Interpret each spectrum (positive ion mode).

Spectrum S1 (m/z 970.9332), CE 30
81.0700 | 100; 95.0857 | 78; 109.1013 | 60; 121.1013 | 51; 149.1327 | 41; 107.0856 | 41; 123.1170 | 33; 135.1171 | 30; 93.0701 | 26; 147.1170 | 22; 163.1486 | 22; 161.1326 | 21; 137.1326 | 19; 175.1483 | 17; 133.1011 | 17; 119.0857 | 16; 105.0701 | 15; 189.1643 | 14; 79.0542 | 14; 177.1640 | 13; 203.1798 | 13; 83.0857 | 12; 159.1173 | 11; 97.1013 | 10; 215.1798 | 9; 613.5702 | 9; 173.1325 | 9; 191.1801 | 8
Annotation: Fragments with one fitting formula: 173.1325 C13H17+, 163.1486 C12H19+, 161.1326 C12H17+, 159.1173 C12H15+, 149.1327 C11H17+, 147.1170 C11H15+, 137.1326 C10H17+, 135.1171 C10H15+, 133.1011 C10H13+, 123.1170 C9H15+, 119.0857 C9H11+, 109.1013 C8H13+, 107.0856 C8H11+, 105.0701 C8H9+, 97.1013 C7H13+, 95.0857 C7H11+, 93.0701 C7H9+, 83.0857 C6H11+, 81.0700 C6H9+, 79.0542 C6H7+. RT = 731 s

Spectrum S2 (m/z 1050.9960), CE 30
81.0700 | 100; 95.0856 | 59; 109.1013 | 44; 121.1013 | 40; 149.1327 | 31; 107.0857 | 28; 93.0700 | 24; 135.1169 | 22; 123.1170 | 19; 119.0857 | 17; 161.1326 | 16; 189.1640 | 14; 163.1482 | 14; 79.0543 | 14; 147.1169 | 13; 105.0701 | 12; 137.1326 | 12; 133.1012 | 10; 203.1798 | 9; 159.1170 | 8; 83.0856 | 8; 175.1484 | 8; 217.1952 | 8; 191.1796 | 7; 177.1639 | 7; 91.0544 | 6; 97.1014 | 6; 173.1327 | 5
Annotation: Fragments with one fitting formula: 163.1482 C12H19+, 161.1326 C12H17+, 159.1170 C12H15+, 149.1327 C11H17+, 147.1169 C11H15+, 137.1326 C10H17+, 135.1169 C10H15+, 133.1012 C10H13+, 123.1170 C9H15+, 119.0857 C9H11+, 109.1013 C8H13+, 107.0857 C8H11+, 105.0701 C8H9+, 97.1014 C7H13+, 95.0856 C7H11+, 93.0700 C7H9+, 91.0544 C7H7+, 83.0856 C6H11+, 81.0700 C6H9+, 79.0543 C6H7+. RT = 731 s

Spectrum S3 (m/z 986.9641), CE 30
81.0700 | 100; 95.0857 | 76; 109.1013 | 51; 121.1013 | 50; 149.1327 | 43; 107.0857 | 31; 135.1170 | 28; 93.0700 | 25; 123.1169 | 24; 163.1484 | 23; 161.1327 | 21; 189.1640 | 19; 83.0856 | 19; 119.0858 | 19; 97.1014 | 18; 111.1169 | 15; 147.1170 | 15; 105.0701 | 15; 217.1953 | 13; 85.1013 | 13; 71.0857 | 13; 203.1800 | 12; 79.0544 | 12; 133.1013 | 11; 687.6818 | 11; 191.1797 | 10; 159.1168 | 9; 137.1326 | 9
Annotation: Fragments with one fitting formula: 163.1484 C12H19+, 161.1327 C12H17+, 159.1168 C12H15+, 149.1327 C11H17+, 147.1170 C11H15+, 137.1326 C10H17+, 135.1170 C10H15+, 133.1013 C10H13+, 123.1169 C9H15+, 119.0858 C9H11+, 111.1169 C8H15+, 109.1013 C8H13+, 107.0857 C8H11+, 105.0701 C8H9+, 97.1014 C7H13+, 95.0857 C7H11+, 93.0700 C7H9+, 85.1013 C6H13+, 83.0856 C6H11+, 81.0700 C6H9+, 79.0544 C6H7+, 71.0857 C5H11+. RT = 731 s

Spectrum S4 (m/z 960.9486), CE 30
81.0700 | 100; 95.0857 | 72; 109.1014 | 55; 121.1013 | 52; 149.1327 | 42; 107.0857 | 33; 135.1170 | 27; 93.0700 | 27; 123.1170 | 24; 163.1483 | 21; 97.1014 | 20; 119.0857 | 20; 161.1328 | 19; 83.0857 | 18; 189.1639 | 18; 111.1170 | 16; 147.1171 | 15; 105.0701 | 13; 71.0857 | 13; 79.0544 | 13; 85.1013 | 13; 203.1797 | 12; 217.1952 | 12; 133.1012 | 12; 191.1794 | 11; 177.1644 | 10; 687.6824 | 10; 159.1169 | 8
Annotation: Fragments with one fitting formula: 163.1483 C12H19+, 161.1328 C12H17+, 159.1169 C12H15+, 149.1327 C11H17+, 147.1171 C11H15+, 135.1170 C10H15+, 133.1012 C10H13+, 123.1170 C9H15+, 119.0857 C9H11+, 111.1170 C8H15+, 109.1014 C8H13+, 107.0857 C8H11+, 105.0701 C8H9+, 97.1014 C7H13+, 95.0857 C7H11+, 93.0700 C7H9+, 85.1013 C6H13+, 83.0857 C6H11+, 81.0700 C6H9+, 79.0544 C6H7+, 71.0857 C5H11+. RT = 732 s

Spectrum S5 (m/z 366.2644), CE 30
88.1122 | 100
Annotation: Best ion formula, uncertain: C21H36NO4+. RT = 732 s.
Assigned peaks: 88.1122 C5H14N+

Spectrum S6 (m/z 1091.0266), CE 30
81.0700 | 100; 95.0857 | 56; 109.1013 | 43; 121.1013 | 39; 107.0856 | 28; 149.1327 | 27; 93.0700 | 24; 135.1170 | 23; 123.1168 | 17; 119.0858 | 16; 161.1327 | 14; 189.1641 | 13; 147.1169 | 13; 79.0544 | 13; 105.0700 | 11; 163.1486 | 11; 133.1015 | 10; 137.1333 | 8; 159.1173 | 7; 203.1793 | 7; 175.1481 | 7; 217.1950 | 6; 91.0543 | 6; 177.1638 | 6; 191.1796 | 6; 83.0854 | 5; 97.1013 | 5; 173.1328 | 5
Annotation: Fragments with one fitting formula: 163.1486 C12H19+, 161.1327 C12H17+, 159.1173 C12H15+, 149.1327 C11H17+, 147.1169 C11H15+, 135.1170 C10H15+, 133.1015 C10H13+, 123.1168 C9H15+, 119.0858 C9H11+, 109.1013 C8H13+, 107.0856 C8H11+, 105.0700 C8H9+, 95.0857 C7H11+, 93.0700 C7H9+, 91.0543 C7H7+, 83.0854 C6H11+, 81.0700 C6H9+, 79.0544 C6H7+. RT = 733 s

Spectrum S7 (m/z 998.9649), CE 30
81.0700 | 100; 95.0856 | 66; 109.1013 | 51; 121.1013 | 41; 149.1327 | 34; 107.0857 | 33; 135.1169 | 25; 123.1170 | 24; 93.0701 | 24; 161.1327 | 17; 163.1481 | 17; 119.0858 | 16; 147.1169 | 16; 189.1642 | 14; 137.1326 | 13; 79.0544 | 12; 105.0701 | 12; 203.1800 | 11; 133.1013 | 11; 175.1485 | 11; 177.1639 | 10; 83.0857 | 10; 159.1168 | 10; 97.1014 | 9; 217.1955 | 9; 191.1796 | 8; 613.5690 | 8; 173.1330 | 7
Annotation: Fragments with one fitting formula: 173.1330 C13H17+, 163.1481 C12H19+, 161.1327 C12H17+, 159.1168 C12H15+, 149.1327 C11H17+, 147.1169 C11H15+, 137.1326 C10H17+, 135.1169 C10H15+, 133.1013 C10H13+, 123.1170 C9H15+, 119.0858 C9H11+, 109.1013 C8H13+, 107.0857 C8H11+, 105.0701 C8H9+, 97.1014 C7H13+, 95.0856 C7H11+, 93.0701 C7H9+, 83.0857 C6H11+, 81.0700 C6H9+, 79.0544 C6H7+. RT = 733 s

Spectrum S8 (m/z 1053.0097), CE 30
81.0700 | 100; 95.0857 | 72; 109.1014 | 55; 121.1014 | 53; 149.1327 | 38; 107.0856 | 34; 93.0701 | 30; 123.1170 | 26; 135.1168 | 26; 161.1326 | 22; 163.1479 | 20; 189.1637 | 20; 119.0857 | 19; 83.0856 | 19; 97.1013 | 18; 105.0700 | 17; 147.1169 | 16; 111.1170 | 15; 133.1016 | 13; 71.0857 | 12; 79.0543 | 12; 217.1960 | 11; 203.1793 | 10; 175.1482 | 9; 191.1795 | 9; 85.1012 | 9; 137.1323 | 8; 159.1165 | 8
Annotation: Fragments with one fitting formula: 161.1326 C12H17+, 149.1327 C11H17+, 147.1169 C11H15+, 137.1323 C10H17+, 135.1168 C10H15+, 133.1016 C10H13+, 123.1170 C9H15+, 119.0857 C9H11+, 111.1170 C8H15+, 109.1014 C8H13+, 107.0856 C8H11+, 105.0700 C8H9+, 97.1013 C7H13+, 95.0857 C7H11+, 93.0701 C7H9+, 85.1012 C6H13+, 83.0856 C6H11+, 81.0700 C6H9+, 79.0543 C6H7+, 71.0857 C5H11+. RT = 734 s

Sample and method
Organism or sample type: Arabidopsis thaliana
Mass spectrometer: Thermo Q Exactive HF hybrid Orbitrap
Material: plant tissue
Method: lipidomics, CSH C18, positive mode
Title: Arabidopsis Nit1 knockout metabolomics
